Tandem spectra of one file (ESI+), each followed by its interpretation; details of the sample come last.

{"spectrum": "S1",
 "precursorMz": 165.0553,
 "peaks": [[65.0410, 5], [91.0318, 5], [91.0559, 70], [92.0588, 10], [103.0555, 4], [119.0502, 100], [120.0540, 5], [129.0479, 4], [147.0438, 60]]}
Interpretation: Ion formula probably C9H9O3+. Another ion of the same compound would help confirm this. It comes off at 194 s.

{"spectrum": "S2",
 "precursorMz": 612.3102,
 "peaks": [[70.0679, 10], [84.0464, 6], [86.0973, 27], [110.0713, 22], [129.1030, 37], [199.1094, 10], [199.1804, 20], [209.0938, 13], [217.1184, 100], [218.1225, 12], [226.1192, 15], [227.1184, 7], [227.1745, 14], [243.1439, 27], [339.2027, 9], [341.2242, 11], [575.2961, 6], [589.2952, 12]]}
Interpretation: Low-mass fragments fit 129.1030 C6H13N2O+, 86.0973 C5H12N+. Commonly read as 86.0973 (leucine or isoleucine immonium), though other structures fit. Formula: undetermined. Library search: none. It comes off at 200 s.

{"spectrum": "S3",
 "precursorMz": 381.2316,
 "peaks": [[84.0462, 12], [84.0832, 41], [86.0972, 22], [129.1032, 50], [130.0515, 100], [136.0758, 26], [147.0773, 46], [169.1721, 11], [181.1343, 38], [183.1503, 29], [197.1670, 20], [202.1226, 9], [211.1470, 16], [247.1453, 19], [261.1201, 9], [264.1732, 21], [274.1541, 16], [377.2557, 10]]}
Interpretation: Low-mass fragments fit 147.0773 C5H11N2O3+, 129.1032 C6H13N2O+, 86.0972 C5H12N+. Commonly read as 86.0972 (leucine or isoleucine immonium), though other structures fit. Formula: undetermined. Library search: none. It comes off at 203 s.

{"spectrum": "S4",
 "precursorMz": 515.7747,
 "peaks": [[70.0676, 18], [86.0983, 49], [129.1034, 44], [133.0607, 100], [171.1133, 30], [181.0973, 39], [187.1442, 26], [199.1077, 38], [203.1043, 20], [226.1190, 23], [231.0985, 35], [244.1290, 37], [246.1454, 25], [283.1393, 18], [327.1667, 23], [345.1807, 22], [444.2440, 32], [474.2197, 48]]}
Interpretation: Low-mass fragments fit 171.1133 C8H15N2O2+, 129.1034 C6H13N2O+. Formula: undetermined. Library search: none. It comes off at 211 s.

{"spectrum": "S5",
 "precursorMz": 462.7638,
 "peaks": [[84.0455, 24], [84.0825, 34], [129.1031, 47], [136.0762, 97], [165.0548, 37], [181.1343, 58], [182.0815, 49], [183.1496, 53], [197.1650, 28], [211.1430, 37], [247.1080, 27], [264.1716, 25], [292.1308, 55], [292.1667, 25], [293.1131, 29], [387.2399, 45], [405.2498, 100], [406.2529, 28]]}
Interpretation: Low-mass fragments fit 136.0762 C8H10NO+, 129.1031 C6H13N2O+. Commonly read as 136.0762 (tyrosine immonium), though other structures fit. Formula: undetermined. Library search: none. It comes off at 223 s.

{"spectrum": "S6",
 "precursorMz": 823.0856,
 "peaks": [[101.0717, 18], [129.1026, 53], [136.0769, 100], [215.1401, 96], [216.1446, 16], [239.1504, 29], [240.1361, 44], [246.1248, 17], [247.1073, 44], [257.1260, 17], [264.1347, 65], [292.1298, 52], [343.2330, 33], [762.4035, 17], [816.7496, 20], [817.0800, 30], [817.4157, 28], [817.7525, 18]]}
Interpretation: Low-mass fragments fit 136.0769 C8H10NO+, 129.1026 C6H13N2O+, 101.0717 C4H9N2O+. Commonly read as 136.0769 (tyrosine immonium), though other structures fit. Formula: undetermined. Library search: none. It comes off at 241 s.

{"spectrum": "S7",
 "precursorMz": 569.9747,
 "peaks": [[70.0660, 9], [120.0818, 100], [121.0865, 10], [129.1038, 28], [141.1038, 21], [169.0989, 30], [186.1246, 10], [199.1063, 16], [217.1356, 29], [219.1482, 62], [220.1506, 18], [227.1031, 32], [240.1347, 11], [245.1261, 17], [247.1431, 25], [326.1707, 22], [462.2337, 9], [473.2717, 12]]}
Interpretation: Low-mass fragments fit 120.0818 C8H10N+, 70.0660 C4H8N+. Commonly read as 120.0818 (phenylalanine immonium), though other structures fit. Formula: undetermined. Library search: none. It comes off at 259 s.

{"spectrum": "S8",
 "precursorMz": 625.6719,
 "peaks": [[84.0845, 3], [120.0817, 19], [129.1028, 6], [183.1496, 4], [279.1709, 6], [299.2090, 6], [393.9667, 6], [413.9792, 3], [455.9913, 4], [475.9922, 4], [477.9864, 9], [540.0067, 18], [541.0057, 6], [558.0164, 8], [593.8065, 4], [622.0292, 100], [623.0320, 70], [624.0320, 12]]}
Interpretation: Low-mass fragments fit 129.1028 C6H13N2O+, 120.0817 C8H10N+. Commonly read as 120.0817 (phenylalanine immonium), though other structures fit. Formula: undetermined. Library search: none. It comes off at 264 s.

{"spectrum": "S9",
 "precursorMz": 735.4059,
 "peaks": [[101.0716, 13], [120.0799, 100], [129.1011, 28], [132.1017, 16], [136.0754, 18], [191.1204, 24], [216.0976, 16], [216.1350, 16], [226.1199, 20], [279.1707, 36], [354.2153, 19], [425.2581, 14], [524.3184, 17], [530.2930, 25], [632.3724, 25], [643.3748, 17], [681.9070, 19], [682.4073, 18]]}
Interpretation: Low-mass fragments fit 101.0716 C4H9N2O+. Formula: undetermined. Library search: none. It comes off at 264 s.

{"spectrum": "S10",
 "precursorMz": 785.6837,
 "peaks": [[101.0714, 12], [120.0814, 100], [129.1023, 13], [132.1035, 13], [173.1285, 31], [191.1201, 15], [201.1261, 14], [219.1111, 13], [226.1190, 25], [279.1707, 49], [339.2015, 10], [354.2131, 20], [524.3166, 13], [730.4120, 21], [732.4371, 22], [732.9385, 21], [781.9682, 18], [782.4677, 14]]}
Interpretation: Low-mass fragments fit 120.0814 C8H10N+, 101.0714 C4H9N2O+. Commonly read as 120.0814 (phenylalanine immonium), though other structures fit. Formula: undetermined. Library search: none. It comes off at 268 s.

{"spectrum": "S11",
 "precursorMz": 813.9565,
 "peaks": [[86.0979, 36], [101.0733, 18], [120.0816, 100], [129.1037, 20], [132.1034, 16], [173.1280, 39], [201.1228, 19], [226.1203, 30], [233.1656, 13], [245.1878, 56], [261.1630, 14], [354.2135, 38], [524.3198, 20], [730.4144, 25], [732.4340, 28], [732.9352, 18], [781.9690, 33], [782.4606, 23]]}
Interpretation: Low-mass fragments fit 120.0816 C8H10N+. Commonly read as 120.0816 (phenylalanine immonium), though other structures fit. Formula: undetermined. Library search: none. It comes off at 279 s.

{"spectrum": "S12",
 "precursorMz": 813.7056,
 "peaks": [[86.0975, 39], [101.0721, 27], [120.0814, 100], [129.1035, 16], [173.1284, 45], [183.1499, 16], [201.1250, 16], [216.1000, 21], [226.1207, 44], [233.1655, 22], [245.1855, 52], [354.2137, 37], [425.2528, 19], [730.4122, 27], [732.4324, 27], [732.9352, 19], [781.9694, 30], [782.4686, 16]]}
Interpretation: Low-mass fragments fit 129.1035 C6H13N2O+, 120.0814 C8H10N+. Commonly read as 120.0814 (phenylalanine immonium), though other structures fit. Formula: undetermined. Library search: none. It comes off at 280 s.

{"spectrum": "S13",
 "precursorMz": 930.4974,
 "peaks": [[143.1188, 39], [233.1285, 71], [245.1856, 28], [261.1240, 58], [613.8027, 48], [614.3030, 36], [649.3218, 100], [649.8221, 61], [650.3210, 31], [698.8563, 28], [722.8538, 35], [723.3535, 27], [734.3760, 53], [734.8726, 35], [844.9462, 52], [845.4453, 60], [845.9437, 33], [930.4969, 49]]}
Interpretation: Low-mass fragments fit 143.1188 C7H15N2O+. Formula: undetermined. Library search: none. It comes off at 290 s.

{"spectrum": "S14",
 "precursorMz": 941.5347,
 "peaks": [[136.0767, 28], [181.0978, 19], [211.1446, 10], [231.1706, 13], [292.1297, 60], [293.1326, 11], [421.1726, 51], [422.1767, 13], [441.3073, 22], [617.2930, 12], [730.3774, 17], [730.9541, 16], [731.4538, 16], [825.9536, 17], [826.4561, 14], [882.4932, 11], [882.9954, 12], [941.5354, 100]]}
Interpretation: Low-mass fragments fit 136.0767 C8H10NO+. Commonly read as 136.0767 (tyrosine immonium), though other structures fit. Formula: undetermined. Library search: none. It comes off at 292 s.

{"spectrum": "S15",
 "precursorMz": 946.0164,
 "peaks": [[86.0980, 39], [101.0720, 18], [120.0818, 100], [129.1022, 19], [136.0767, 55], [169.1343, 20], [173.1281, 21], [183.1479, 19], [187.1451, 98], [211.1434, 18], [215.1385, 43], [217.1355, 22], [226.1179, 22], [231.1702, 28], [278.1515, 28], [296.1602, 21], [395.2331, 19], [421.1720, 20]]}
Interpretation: Low-mass fragments fit 169.1343 C9H17N2O+, 136.0767 C8H10NO+, 120.0818 C8H10N+, 101.0720 C4H9N2O+. Commonly read as 136.0767 (tyrosine immonium), 120.0818 (phenylalanine immonium), though other structures fit. Formula: undetermined. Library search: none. It comes off at 327 s.

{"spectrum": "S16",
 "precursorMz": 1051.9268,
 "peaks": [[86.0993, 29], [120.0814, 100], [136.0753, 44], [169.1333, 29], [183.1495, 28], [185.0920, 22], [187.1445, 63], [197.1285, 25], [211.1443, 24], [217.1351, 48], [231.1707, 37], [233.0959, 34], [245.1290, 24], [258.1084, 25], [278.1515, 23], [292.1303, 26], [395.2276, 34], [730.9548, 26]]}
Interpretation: Low-mass fragments fit 120.0814 C8H10N+. Commonly read as 120.0814 (phenylalanine immonium), though other structures fit. Formula: undetermined. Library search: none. It comes off at 336 s.

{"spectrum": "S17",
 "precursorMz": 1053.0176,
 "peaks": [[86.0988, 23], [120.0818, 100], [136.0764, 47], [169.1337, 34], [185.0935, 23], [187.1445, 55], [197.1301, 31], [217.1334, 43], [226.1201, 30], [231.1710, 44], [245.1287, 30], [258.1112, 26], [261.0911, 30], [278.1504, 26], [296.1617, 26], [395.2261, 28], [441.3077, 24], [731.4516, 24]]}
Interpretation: Low-mass fragments fit 136.0764 C8H10NO+, 120.0818 C8H10N+. Commonly read as 136.0764 (tyrosine immonium), 120.0818 (phenylalanine immonium), though other structures fit. Formula: undetermined. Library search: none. It comes off at 336 s.

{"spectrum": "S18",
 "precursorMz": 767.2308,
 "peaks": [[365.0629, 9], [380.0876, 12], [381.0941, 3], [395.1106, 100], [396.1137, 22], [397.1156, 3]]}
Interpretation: Composition C40H40NaO14+; not identified further. It comes off at 363 s.

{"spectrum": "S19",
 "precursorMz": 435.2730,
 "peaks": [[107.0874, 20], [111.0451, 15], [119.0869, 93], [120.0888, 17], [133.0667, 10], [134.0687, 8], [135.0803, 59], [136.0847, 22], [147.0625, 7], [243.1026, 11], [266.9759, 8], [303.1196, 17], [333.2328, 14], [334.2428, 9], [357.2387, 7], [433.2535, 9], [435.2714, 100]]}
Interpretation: Likely formula C23H40O6 ([M+Na]+, ion C23H40NaO6+). A better scan would help confirm this. Confidence 0.90. It comes off at 377 s.
Fragment ions: 111.0451 C6H7O2+; 119.0869 C9H11+; 135.0803 C9H11O+; 435.2714 C23H40NaO6+ precursor

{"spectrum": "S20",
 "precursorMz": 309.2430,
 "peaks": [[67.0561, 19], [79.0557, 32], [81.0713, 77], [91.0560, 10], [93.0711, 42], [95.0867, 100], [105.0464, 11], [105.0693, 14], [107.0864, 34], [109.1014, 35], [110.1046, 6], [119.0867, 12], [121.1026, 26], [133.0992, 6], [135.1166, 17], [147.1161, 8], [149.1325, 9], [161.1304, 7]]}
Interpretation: Composition C19H33O3+; not identified further. A better scan would help confirm this. Confidence 0.98. It comes off at 419 s.
Fragment ions: 81.0713 C6H9+; 93.0711 C7H9+; 95.0867 C7H11+; 107.0864 C8H11+; 109.1014 C8H13+; 119.0867 C9H11+; 121.1026 C9H13+; 135.1166 C10H15+; 149.1325 C11H17+

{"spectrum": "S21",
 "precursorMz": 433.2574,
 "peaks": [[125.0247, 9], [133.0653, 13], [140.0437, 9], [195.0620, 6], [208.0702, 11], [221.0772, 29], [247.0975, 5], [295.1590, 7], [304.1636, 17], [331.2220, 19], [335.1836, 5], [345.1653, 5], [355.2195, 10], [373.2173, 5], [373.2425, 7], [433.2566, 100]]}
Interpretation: Composition C23H38NaO6+; not identified further. A better scan would help confirm this. It comes off at 424 s.

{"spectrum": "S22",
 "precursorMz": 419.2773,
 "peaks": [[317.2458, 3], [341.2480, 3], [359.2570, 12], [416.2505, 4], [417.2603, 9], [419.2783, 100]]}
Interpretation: Ion formula probably C23H40NaO5+. Confidence 0.84. It comes off at 429 s.
Fragment ions: 317.2458 C19H34NaO2+; 341.2480 C21H34NaO2+ (C2H6O3 lost); 359.2570 C21H36NaO3+ (C2H4O2 lost); 419.2783 C23H40NaO5+ precursor

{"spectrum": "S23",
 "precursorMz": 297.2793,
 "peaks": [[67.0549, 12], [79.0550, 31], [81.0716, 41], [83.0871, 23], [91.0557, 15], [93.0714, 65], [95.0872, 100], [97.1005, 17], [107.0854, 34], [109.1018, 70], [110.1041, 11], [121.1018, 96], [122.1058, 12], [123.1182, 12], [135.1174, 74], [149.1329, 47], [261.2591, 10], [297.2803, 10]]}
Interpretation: Likely formula C19H36O2 ([M+H]+, ion C19H37O2+). Confidence 0.75. It comes off at 465 s.
Fragment ions: 67.0549 C5H7+; 79.0550 C6H7+; 91.0557 C7H7+; 107.0854 C8H11+; 109.1018 C8H13+; 121.1018 C9H13+; 123.1182 C9H15+; 135.1174 C10H15+; 149.1329 C11H17+; 261.2591 C19H33+ (2 H2O lost); 297.2803 C19H37O2+ precursor

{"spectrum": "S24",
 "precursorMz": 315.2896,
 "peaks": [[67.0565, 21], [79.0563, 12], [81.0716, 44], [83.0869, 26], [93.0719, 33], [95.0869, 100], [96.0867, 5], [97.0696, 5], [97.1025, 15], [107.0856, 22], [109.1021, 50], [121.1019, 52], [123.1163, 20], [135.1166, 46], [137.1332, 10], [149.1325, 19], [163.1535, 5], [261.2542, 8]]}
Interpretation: Ion formula probably C19H39O3+. Another ion of the same compound would help confirm this. Confidence 0.89. It comes off at 466 s.
Fragment ions: 83.0869 C6H11+; 95.0869 C7H11+; 97.1025 C7H13+; 107.0856 C8H11+; 109.1021 C8H13+; 121.1019 C9H13+; 135.1166 C10H15+; 137.1332 C10H17+; 149.1325 C11H17+

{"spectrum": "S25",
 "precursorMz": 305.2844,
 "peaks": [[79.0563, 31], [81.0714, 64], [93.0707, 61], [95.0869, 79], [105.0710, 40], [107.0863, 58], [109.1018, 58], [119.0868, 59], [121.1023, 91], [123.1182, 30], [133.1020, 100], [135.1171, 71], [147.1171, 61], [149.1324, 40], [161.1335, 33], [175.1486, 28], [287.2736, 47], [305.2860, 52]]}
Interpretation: A weak lead: FA 21:2, C21H38O2, [M+H-H2O]+. Confidence 0.58. It comes off at 474 s.
Fragment ions: 93.0707 C7H9+; 95.0869 C7H11+; 105.0710 C8H9+; 107.0863 C8H11+; 109.1018 C8H13+; 119.0868 C9H11+; 121.1023 C9H13+; 123.1182 C9H15+; 133.1020 C10H13+; 135.1171 C10H15+; 147.1171 C11H15+; 149.1324 C11H17+; 161.1335 C12H17+; 175.1486 C13H19+; 305.2860 C21H37O+ precursor

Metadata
Source given for the study: food metagenome
Acquired on: maXis
Study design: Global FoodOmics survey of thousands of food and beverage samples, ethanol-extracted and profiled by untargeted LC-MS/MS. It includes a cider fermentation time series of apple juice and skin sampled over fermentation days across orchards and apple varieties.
Material: food
Extract: ethanol-water
Method: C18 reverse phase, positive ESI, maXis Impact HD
Study: GFOP - Food - Plate1-26;28
Keywords: Food, Global FoodOmics, GFOP, Beverage
Repository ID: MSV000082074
